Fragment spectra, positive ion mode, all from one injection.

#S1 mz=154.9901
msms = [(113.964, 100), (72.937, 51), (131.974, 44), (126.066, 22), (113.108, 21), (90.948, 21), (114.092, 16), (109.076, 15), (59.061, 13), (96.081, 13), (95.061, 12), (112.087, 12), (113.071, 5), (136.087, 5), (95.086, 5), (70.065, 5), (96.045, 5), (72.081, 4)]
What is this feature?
Likely iron adduct ion: FeC4H7N2O+. (p = 0.93). It comes off at 5.5 min.

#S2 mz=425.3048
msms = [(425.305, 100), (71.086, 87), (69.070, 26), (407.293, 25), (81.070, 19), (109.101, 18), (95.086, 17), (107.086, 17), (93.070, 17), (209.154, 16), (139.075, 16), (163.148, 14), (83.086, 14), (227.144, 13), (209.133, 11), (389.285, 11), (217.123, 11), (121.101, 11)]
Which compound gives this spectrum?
Ion formula C28H41O3+; adduct and structure open. Class: Steroids and steroid derivatives. This scan alone may not settle the call. (p = 0.97). It comes off at 4.8 min.
Fragment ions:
- 69.070 C5H9+
- 71.086 C5H11+
- 81.070 C6H9+
- 83.086 C6H11+
- 93.070 C7H9+
- 95.086 C7H11+
- 107.086 C8H11+
- 109.101 C8H13+
- 121.101 C9H13+
- 139.075 C8H11O2+
- 163.148 C12H19+
- 209.133 C16H17+
- 209.154 C13H21O2+
- 217.123 C14H17O2+
- 227.144 C16H19O+
- 389.285 C28H37O+
- 407.293 C28H39O2+
- 425.305 precursor

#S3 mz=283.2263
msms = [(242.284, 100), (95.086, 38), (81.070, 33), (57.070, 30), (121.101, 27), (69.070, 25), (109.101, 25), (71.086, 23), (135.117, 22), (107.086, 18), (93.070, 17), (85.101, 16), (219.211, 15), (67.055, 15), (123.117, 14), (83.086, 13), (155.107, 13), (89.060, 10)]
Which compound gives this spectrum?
Ion formula C17H31O3+; adduct and structure open. This scan alone may not settle the call. (p = 0.96). It comes off at 4.6 min.
Fragment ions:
- 57.070 C4H9+
- 67.055 C5H7+
- 69.070 C5H9+
- 71.086 C5H11+
- 81.070 C6H9+
- 83.086 C6H11+
- 85.101 C6H13+
- 93.070 C7H9+
- 95.086 C7H11+
- 107.086 C8H11+
- 109.101 C8H13+
- 121.101 C9H13+
- 123.117 C9H15+
- 135.117 C10H15+
- 155.107 C9H15O2+
- 219.211 C16H27+

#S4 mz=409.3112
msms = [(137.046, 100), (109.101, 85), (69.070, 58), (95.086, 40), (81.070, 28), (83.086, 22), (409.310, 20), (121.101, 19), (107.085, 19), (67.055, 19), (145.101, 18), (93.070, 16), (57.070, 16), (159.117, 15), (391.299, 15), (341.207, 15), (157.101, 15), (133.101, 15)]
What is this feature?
Ion formula C28H41O2+; adduct and structure open. (p = 1.00). It comes off at 4.9 min.
Fragment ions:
- 57.070 C4H9+
- 67.055 C5H7+
- 69.070 C5H9+
- 81.070 C6H9+
- 83.086 C6H11+
- 93.070 C7H9+
- 95.086 C7H11+
- 107.085 C8H11+
- 109.101 C8H13+
- 121.101 C9H13+
- 133.101 C10H13+
- 145.101 C11H13+
- 157.101 C12H13+
- 159.117 C12H15+
- 391.299 C28H39O+
- 409.310 precursor

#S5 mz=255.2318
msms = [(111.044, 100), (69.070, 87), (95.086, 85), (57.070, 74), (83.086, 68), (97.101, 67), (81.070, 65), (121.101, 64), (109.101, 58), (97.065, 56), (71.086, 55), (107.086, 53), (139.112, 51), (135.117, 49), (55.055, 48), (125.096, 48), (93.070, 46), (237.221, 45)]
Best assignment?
Ion formula C16H31O2+; adduct and structure open. Class: Fatty Acyls. (p = 1.00). It comes off at 4.4 min.
Fragment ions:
- 55.055 C4H7+
- 57.070 C4H9+
- 69.070 C5H9+
- 71.086 C5H11+
- 81.070 C6H9+
- 83.086 C6H11+
- 93.070 C7H9+
- 95.086 C7H11+
- 97.065 C6H9O+
- 97.101 C7H13+
- 107.086 C8H11+
- 109.101 C8H13+
- 121.101 C9H13+
- 125.096 C8H13O+
- 135.117 C10H15+
- 139.112 C9H15O+
- 237.221 C16H29O+

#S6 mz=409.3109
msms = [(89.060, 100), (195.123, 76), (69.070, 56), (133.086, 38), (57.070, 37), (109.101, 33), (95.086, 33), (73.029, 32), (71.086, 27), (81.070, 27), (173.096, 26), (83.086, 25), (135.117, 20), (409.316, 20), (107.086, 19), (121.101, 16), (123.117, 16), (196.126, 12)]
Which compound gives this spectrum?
Ion C28H41O2+, likely [M+H]+ of C28H40O2; structure open. Class: Steroids and steroid derivatives. This scan alone may not settle the call. (p = 0.73). It comes off at 5.4 min.
Fragment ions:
- 57.070 C4H9+
- 69.070 C5H9+
- 71.086 C5H11+
- 73.029 C3H5O2+
- 81.070 C6H9+
- 83.086 C6H11+
- 95.086 C7H11+
- 107.086 C8H11+
- 109.101 C8H13+
- 121.101 C9H13+
- 123.117 C9H15+
- 135.117 C10H15+
- 173.096 C12H13O+
Chance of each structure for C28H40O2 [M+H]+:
- 25-hydroxyergosta-4,6,8(14),22-tetraen-3-one, CC(C=CC(C)C(C)(C)O)C1CCC2=C3C=CC4=CC(=O)CCC4(C)C3CCC21C, p=0.45
- other, p=0.55

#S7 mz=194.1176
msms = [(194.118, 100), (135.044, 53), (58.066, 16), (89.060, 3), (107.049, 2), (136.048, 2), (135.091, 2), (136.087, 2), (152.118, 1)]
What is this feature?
Ion C11H16NO2+, likely [M]+ of C11H16NO2; structure open. (p = 0.87). It comes off at 5.5 min.
Fragment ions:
- 58.066 C3H8N+
- 135.044 C8H7O2+
- 194.118 precursor
Chance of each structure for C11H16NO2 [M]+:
- (4-carboxyphenyl)methyl-trimethylazanium, C[N+](C)(C)Cc1ccc(C(=O)O)cc1, p=0.57
- (3-carboxyphenyl)methyl-trimethylazanium, C[N+](C)(C)Cc1cccc(C(=O)O)c1, p=0.06
- other, p=0.37

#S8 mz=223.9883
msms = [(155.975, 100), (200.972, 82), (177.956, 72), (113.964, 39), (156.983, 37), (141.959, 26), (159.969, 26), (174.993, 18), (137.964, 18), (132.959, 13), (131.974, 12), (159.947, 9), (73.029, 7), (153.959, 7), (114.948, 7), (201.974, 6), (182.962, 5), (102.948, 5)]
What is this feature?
Reads as inorganic or metal-containing ion. (p = 0.80). It comes off at 5.5 min.

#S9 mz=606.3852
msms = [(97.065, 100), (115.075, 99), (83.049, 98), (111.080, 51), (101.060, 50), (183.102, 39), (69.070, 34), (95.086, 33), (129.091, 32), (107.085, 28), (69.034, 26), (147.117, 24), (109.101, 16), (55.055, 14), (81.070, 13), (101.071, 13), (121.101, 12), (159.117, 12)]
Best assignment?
Ion C30H56NO11+, likely [M+NH4]+ of C30H52O11; structure open. This scan alone may not settle the call. (p = 0.84). It comes off at 4.8 min.
Fragment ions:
- 55.055 C4H7+
- 69.034 C4H5O+
- 69.070 C5H9+
- 81.070 C6H9+
- 83.049 C5H7O+
- 95.086 C7H11+
- 97.065 C6H9O+
- 101.060 C5H9O2+
- 107.085 C8H11+
- 109.101 C8H13+
- 111.080 C7H11O+
- 115.075 C6H11O2+
- 121.101 C9H13+
- 129.091 C7H13O2+
- 147.117 C11H15+
- 159.117 C12H15+
- 183.102 C10H15O3+

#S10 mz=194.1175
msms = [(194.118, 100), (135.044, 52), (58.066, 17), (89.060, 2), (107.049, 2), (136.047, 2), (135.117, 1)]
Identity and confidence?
Ion C11H16NO2+, likely [M]+ of C11H16NO2; structure open. (p = 0.88). It comes off at 4.8 min.
Fragment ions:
- 58.066 C3H8N+
- 107.049 C7H7O+
- 135.044 C8H7O2+
- 194.118 precursor
Chance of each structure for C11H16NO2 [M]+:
- (4-carboxyphenyl)methyl-trimethylazanium, C[N+](C)(C)Cc1ccc(C(=O)O)cc1, p=0.57
- (3-carboxyphenyl)methyl-trimethylazanium, C[N+](C)(C)Cc1cccc(C(=O)O)c1, p=0.06
- other, p=0.37

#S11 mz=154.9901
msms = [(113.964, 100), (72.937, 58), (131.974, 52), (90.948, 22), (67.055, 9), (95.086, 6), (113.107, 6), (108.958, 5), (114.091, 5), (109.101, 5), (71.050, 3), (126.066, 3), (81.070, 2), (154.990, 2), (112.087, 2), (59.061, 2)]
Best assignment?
Reads as inorganic or metal-containing ion. (p = 0.80). It comes off at 4.7 min.

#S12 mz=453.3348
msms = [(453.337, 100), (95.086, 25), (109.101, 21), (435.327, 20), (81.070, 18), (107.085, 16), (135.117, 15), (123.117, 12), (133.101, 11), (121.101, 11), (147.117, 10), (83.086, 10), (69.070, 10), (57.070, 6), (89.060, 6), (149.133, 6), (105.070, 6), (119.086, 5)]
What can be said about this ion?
Ion formula C30H45O3+; adduct and structure open. This scan alone may not settle the call. (p = 0.96). It comes off at 5.6 min.
Fragment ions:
- 57.070 C4H9+
- 69.070 C5H9+
- 81.070 C6H9+
- 83.086 C6H11+
- 95.086 C7H11+
- 105.070 C8H9+
- 107.085 C8H11+
- 109.101 C8H13+
- 119.086 C9H11+
- 121.101 C9H13+
- 123.117 C9H15+
- 133.101 C10H13+
- 135.117 C10H15+
- 147.117 C11H15+
- 149.133 C11H17+
- 435.327 C30H43O2+
- 453.337 precursor

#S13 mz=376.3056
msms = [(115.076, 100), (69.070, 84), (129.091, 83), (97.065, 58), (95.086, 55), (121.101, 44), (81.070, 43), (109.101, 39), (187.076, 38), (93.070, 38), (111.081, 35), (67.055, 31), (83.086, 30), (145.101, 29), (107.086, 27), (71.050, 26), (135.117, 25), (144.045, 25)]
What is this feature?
Ion formula probably C20H42NO5+. (p = 0.57). It comes off at 4.2 min.
Fragment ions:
- 67.055 C5H7+
- 69.070 C5H9+
- 71.050 C4H7O+
- 81.070 C6H9+
- 83.086 C6H11+
- 93.070 C7H9+
- 95.086 C7H11+
- 97.065 C6H9O+
- 107.086 C8H11+
- 109.101 C8H13+
- 111.081 C7H11O+
- 115.076 C6H11O2+
- 121.101 C9H13+
- 129.091 C7H13O2+
- 135.117 C10H15+
- 145.101 C11H13+
Chance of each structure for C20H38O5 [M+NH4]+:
- 13,14-dihydro Prostaglandin F1-alpha, CCCCCC(O)CCC1C(O)CC(O)C1CCCCCCC(=O)O, p=0.22
- other, p=0.78

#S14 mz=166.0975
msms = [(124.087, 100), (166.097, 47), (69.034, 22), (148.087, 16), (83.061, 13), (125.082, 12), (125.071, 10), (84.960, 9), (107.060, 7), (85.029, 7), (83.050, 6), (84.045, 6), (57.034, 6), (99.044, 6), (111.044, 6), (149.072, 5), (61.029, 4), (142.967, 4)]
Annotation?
Ion C8H12N3O+, likely [M+H]+ of C8H11N3O; structure open. (p = 0.89). It comes off at 5.0 min.
Fragment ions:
- 57.034 C3H5O+
- 69.034 C4H5O+
- 83.050 C5H7O+
- 83.061 C4H7N2+
- 84.045 C4H6NO+
- 107.060 C6H7N2+
- 124.087 C6H10N3+
- 125.071 C6H9N2O+
- 148.087 C8H10N3+
- 149.072 C8H9N2O+
- 166.097 precursor
Chance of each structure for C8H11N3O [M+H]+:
- CC(=O)Nc1cc(C)cc(N)n1 (in silico), p=0.05
- CC(=O)Nc1ccc(C)c(N)n1 (in silico), p=0.04
- CC(=O)Nc1nc(N)ccc1C (in silico), p=0.03
- other, p=0.88

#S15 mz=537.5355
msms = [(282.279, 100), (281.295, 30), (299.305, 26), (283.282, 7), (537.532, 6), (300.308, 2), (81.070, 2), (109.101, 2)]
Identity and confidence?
[M+H]+ of C34H68N2O2; a weak lead is N-[2-(hexadecanoylamino)ethyl]hexadecanamide, CCCCCCCCCCCCCCCC(=O)NCCNC(=O)CCCCCCCCCCCCCCC or something close to it. Class: Fatty Acyls. (p = 0.68). It comes off at 5.2 min.
Fragment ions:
- 281.295 C18H37N2+
- 282.279 C18H36NO+
- 299.305 C18H39N2O+
- 537.532 precursor
Chance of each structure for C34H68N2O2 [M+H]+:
- N-[2-(hexadecanoylamino)ethyl]hexadecanamide, CCCCCCCCCCCCCCCC(=O)NCCNC(=O)CCCCCCCCCCCCCCC, p=0.68
- other, p=0.32

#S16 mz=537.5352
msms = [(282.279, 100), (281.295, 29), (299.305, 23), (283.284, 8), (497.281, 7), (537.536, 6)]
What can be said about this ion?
[M+H]+ of C34H68N2O2; a weak lead is N-[2-(hexadecanoylamino)ethyl]hexadecanamide, CCCCCCCCCCCCCCCC(=O)NCCNC(=O)CCCCCCCCCCCCCCC or something close to it. Class: Fatty Acyls. (p = 0.68). It comes off at 5.6 min.
Fragment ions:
- 281.295 C18H37N2+
- 282.279 C18H36NO+
- 299.305 C18H39N2O+
- 537.536 precursor
Chance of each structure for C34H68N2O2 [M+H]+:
- N-[2-(hexadecanoylamino)ethyl]hexadecanamide, CCCCCCCCCCCCCCCC(=O)NCCNC(=O)CCCCCCCCCCCCCCC, p=0.68
- other, p=0.32

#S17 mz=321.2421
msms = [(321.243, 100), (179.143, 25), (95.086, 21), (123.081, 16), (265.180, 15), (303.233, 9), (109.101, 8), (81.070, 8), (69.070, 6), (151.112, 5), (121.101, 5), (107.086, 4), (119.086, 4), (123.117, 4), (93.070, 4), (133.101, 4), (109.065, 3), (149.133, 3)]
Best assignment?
Tentatively the lipid FA 20:4;O (C20H32O3, [M+H]+). (p = 0.51). It comes off at 5.1 min.
Fragment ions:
- 69.070 C5H9+
- 81.070 C6H9+
- 93.070 C7H9+
- 95.086 C7H11+
- 107.086 C8H11+
- 109.065 C7H9O+
- 109.101 C8H13+
- 119.086 C9H11+
- 121.101 C9H13+
- 123.081 C8H11O+
- 123.117 C9H15+
- 133.101 C10H13+
- 149.133 C11H17+
- 151.112 C10H15O+
- 179.143 C12H19O+
- 265.180 C16H25O3+
- 303.233 C20H31O2+
- 321.243 precursor

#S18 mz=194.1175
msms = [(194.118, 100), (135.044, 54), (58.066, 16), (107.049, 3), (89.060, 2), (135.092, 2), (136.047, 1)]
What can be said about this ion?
Ion C11H16NO2+, likely [M]+ of C11H16NO2; structure open. (p = 0.88). It comes off at 5.3 min.
Fragment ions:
- 58.066 C3H8N+
- 107.049 C7H7O+
- 135.044 C8H7O2+
- 194.118 precursor
Chance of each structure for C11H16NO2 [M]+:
- (4-carboxyphenyl)methyl-trimethylazanium, C[N+](C)(C)Cc1ccc(C(=O)O)cc1, p=0.57
- (3-carboxyphenyl)methyl-trimethylazanium, C[N+](C)(C)Cc1cccc(C(=O)O)c1, p=0.06
- other, p=0.37

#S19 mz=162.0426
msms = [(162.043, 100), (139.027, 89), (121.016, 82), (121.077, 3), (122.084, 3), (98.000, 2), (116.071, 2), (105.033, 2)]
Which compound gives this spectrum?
Likely calcium adduct ion: CaC2H10N4O2+. (p = 0.67). It comes off at 5.5 min.

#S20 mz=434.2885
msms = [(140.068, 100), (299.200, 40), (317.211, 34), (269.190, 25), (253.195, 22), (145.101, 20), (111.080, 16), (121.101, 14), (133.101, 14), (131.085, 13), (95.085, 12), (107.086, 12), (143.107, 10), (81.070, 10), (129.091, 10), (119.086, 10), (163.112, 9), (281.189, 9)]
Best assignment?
Ion formula probably C25H40NO5+. (p = 0.68). It comes off at 4.5 min.
Fragment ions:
- 81.070 C6H9+
- 95.085 C7H11+
- 107.086 C8H11+
- 111.080 C7H11O+
- 119.086 C9H11+
- 121.101 C9H13+
- 129.091 C7H13O2+
- 131.085 C10H11+
- 133.101 C10H13+
- 143.107 C8H15O2+
- 145.101 C11H13+
- 163.112 C11H15O+
- 253.195 C19H25+
- 269.190 C19H25O+
- 299.200 C20H27O2+
- 317.211 C20H29O3+
Chance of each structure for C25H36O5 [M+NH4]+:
- manoalide, CC(=CCCC1=CCC(C2=CC(=O)OC2O)OC1O)CCC1=C(C)CCCC1(C)C, p=0.20
- 3alpha-Angeloyloxypterokaurene L3, C=C1CC23CCC4C(C)(C(=O)O)C(OC(=O)C(C)=CC)CCC4(C)C2(O)CCC1C3, p=0.05
- other, p=0.75

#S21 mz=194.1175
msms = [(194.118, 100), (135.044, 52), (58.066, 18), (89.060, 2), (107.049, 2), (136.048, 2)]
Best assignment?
Ion C11H16NO2+, likely [M]+ of C11H16NO2; structure open. (p = 0.88). It comes off at 4.9 min.
Fragment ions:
- 58.066 C3H8N+
- 107.049 C7H7O+
- 135.044 C8H7O2+
- 194.118 precursor
Chance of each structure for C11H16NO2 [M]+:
- (4-carboxyphenyl)methyl-trimethylazanium, C[N+](C)(C)Cc1ccc(C(=O)O)cc1, p=0.57
- (3-carboxyphenyl)methyl-trimethylazanium, C[N+](C)(C)Cc1cccc(C(=O)O)c1, p=0.06
- other, p=0.37

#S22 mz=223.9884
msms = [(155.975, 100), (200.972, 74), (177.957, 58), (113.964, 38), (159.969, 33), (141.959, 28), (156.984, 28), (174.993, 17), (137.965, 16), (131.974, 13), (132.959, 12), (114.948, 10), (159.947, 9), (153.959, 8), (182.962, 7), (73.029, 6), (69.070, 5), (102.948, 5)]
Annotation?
Reads as inorganic or metal-containing ion. (p = 0.80). It comes off at 5.1 min.

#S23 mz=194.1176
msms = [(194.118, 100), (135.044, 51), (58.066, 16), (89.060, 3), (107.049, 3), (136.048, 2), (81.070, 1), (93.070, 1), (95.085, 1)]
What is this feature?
Ion C11H16NO2+, likely [M]+ of C11H16NO2; structure open. (p = 0.87). It comes off at 4.6 min.
Fragment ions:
- 58.066 C3H8N+
- 107.049 C7H7O+
- 135.044 C8H7O2+
- 194.118 precursor
Chance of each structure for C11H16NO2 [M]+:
- (4-carboxyphenyl)methyl-trimethylazanium, C[N+](C)(C)Cc1ccc(C(=O)O)cc1, p=0.57
- (3-carboxyphenyl)methyl-trimethylazanium, C[N+](C)(C)Cc1cccc(C(=O)O)c1, p=0.06
- other, p=0.37

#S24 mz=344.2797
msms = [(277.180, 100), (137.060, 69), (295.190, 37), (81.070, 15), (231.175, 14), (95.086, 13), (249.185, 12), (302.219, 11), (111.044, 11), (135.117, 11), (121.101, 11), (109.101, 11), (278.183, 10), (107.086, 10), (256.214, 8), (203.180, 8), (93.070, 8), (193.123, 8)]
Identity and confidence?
Ion C19H38NO4+, likely [M+NH4]+ of C19H34O4; structure open. This scan alone may not settle the call. (p = 0.80). It comes off at 4.1 min.
Fragment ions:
- 81.070 C6H9+
- 93.070 C7H9+
- 95.086 C7H11+
- 107.086 C8H11+
- 109.101 C8H13+
- 111.044 C6H7O2+
- 121.101 C9H13+
- 135.117 C10H15+
- 137.060 C8H9O2+
- 231.175 C16H23O+
- 249.185 C16H25O2+

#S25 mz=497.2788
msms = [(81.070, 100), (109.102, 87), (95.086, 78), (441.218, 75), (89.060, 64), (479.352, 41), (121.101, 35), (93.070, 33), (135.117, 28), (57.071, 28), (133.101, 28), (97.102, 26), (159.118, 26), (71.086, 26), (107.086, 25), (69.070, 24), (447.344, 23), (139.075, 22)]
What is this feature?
[M+H]+ of C24H40N4O5S; best candidate, uncertain: Cc1c(C)c(S(=O)(=O)NC(N)=NCCCC(N)C(=O)OC(C)(C)C)c(C)c2c1OC(C)(C)CC2. This scan alone may not settle the call. (p = 0.53). It comes off at 5.6 min.
Fragment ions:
- 57.071 C4H9+
- 69.070 C5H9+
- 71.086 C5H11+
- 81.070 C6H9+
- 93.070 C7H9+
- 95.086 C7H11+
- 97.102 C7H13+
- 107.086 C8H11+
- 109.102 C8H13+
- 121.101 C9H13+
- 133.101 C10H13+
- 135.117 C10H15+
- 139.075 C8H11O2+
- 441.218 C20H33N4O5S+
Chance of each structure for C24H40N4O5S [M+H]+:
- Cc1c(C)c(S(=O)(=O)NC(N)=NCCCC(N)C(=O)OC(C)(C)C)c(C)c2c1OC(C)(C)CC2, p=0.53
- other, p=0.47

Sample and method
Source given for the study: environmental samples
Mass spectrometer: Q Exactive
Study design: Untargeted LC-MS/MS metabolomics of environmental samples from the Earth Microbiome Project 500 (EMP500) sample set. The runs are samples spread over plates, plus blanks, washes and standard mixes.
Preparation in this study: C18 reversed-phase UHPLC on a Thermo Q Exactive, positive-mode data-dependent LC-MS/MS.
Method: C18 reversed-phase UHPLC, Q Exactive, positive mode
Data set: EMP 500 Metabolomics
